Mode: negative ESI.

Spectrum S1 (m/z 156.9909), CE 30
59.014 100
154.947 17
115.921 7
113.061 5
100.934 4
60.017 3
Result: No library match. No confident formula. Mass differences fit H3PO4 to 59.014. Fragments with one fitting formula: 59.014 C2H3O2-. The spectrum may be mixed. RT = 10.5 min

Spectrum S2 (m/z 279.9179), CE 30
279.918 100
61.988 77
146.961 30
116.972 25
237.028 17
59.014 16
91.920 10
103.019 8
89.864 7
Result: Tentative composition C2F6NO4S2-. RT = 8.0 min

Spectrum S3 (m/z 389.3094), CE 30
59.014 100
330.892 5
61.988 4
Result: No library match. Candidate ion formulas, none certain: C22H45O3S- (53% of fragment height). Fragments with one fitting formula: 59.014 C2H3O2-. RT = 4.8 min

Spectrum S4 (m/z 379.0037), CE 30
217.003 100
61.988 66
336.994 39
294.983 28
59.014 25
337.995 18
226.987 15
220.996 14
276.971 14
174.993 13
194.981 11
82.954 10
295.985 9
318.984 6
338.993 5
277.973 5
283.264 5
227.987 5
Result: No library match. No confident formula. Mass differences fit C2H2O to 336.994. Fragments with one fitting formula: 59.014 C2H3O2-. RT = 3.4 min

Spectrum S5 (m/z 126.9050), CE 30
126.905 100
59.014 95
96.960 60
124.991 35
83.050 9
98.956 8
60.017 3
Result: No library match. No confident formula. The spectrum may be mixed. RT = 0.8 min

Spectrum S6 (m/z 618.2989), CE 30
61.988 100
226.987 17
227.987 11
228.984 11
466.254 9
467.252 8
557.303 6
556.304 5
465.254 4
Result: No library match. Candidate ion formulas, none certain: C33H43F3N3O3S- (100% of fragment height). RT = 9.0 min

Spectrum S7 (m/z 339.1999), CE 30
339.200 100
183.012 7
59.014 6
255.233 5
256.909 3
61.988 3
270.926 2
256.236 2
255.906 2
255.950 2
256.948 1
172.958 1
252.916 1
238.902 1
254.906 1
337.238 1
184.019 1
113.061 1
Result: Tentative composition C19H31O3S-. RT = 10.1 min

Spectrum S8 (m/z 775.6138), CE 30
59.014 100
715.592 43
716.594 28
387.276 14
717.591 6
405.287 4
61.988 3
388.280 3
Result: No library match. No confident formula. Mass differences fit C2H4O2 to 715.592. Fragments with one fitting formula: 59.014 C2H3O2-. RT = 8.3 min

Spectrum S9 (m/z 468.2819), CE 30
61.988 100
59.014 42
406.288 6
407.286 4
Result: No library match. Candidate ion formulas, none certain: C21H42NO10- (70% of fragment height). Fragments with one fitting formula: 59.014 C2H3O2-. RT = 8.2 min

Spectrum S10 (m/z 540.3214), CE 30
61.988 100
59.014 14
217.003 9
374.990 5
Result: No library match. Candidate ion formulas, none certain: C25H50NO9S- (82% of fragment height). Fragments with one fitting formula: 59.014 C2H3O2-. RT = 5.4 min

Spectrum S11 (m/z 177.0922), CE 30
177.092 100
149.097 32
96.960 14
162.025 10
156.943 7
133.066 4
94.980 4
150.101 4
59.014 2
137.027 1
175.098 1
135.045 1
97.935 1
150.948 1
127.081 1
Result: Ion C11H13O2-, likely [M-H]- of C11H14O2; structure open. RT = 9.2 min

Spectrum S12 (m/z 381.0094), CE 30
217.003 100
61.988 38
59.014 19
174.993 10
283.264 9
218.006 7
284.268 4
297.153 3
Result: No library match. Candidate ion formulas, none certain: C7H15N2O12P2- (65% of fragment height). Fragments with one fitting formula: 59.014 C2H3O2-. RT = 5.6 min

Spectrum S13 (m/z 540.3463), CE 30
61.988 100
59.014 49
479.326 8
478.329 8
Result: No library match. Candidate ion formulas, none certain: C29H51NO6P- (77% of fragment height). Fragments with one fitting formula: 59.014 C2H3O2-. The spectrum may be mixed. RT = 9.6 min

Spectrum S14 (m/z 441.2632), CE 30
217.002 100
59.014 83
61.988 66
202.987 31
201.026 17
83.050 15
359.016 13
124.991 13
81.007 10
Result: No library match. No confident formula. Fragments with one fitting formula: 83.050 C5H7O-, 59.014 C2H3O2-. RT = 9.5 min

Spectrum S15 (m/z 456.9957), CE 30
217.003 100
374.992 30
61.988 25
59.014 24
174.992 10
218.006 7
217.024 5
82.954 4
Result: Reads as metal adduct ion. RT = 7.6 min

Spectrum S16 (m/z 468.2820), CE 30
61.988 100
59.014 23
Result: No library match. Candidate ion formulas, none certain: C21H42NO10- (68% of fragment height); C22H46NO5S2- (73% of fragment height). Fragments with one fitting formula: 59.014 C2H3O2-. RT = 4.4 min

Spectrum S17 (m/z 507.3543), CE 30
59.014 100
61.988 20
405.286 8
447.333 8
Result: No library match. Candidate ion formulas, none certain: C27H47N4O5- (74% of fragment height). Fragments with one fitting formula: 59.014 C2H3O2-. RT = 12.4 min

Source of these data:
Sample origin: Homo sapiens
Mass spectrometer: Thermo Q Exactive Orbitrap
Run details: clinical group: healthy control; material: blood serum; sample source: Blood serum; chromatography: Reversed phase; ACQUITY UPLC BEH C18 (50 x 2.1 mm, 1.7 µm); treatment: C
Title: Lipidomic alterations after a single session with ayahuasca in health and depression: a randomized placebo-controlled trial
